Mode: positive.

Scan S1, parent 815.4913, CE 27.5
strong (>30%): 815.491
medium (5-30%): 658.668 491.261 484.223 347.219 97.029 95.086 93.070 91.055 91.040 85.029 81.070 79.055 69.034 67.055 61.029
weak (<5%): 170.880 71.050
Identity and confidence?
Ion formula probably C44H72NaO12+.

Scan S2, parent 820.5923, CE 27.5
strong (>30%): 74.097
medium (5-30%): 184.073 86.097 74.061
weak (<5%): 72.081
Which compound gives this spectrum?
Fragments with one fitting formula: 86.097 C5H12N+, 74.097 C4H12N+. Formula: undetermined. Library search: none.

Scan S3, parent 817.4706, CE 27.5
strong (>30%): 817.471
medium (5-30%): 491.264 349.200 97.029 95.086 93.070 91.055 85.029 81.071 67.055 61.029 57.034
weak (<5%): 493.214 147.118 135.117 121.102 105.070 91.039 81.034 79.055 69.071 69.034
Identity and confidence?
Fragments with one fitting formula: 97.029 C5H5O2+, 93.070 C7H9+, 85.029 C4H5O2+, 81.071 C6H9+, 67.055 C5H7+. Formula: undetermined. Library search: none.

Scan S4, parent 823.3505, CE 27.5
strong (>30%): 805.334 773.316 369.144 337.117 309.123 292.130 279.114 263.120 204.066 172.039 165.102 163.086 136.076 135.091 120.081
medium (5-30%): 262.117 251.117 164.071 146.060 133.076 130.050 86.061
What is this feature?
Fragments with one fitting formula: 165.102 C9H13N2O+, 136.076 C8H10NO+, 133.076 C8H9N2+, 120.081 C8H10N+, 86.061 C4H8NO+. Formula: undetermined. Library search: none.

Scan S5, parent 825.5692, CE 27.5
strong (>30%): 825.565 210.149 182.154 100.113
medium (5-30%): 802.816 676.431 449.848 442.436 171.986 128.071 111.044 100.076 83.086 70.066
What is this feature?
Fragments with one fitting formula: 128.071 C6H10NO2+, 111.044 C6H7O2+, 100.113 C6H14N+, 83.086 C6H11+, 70.066 C4H8N+. Formula: undetermined. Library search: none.

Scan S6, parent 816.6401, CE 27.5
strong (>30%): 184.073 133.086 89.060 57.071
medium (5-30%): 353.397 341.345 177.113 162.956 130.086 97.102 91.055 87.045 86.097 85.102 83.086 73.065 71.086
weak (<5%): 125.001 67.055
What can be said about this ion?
Fragments with one fitting formula: 133.086 C6H13O3+, 130.086 C6H12NO2+, 89.060 C4H9O2+, 87.045 C4H7O2+, 86.097 C5H12N+. Formula: undetermined. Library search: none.

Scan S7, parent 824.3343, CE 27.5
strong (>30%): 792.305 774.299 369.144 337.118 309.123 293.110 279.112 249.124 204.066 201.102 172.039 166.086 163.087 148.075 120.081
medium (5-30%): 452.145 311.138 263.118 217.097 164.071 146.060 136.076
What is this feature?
Fragments with one fitting formula: 163.087 C9H11N2O+, 136.076 C8H10NO+, 120.081 C8H10N+. Formula: undetermined. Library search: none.

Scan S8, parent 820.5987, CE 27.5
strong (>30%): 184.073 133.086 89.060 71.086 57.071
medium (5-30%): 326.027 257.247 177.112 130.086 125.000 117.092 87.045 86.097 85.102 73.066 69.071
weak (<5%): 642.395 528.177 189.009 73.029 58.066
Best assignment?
Fragments with one fitting formula: 133.086 C6H13O3+, 130.086 C6H12NO2+, 89.060 C4H9O2+, 87.045 C4H7O2+, 71.086 C5H11+. Formula: undetermined. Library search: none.

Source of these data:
Study organism: Marchantia polymorpha
Instrument: Q Exactive
Title: Reference metabolome of Marchantia polymorpha, several tissues, redundant spectra removed
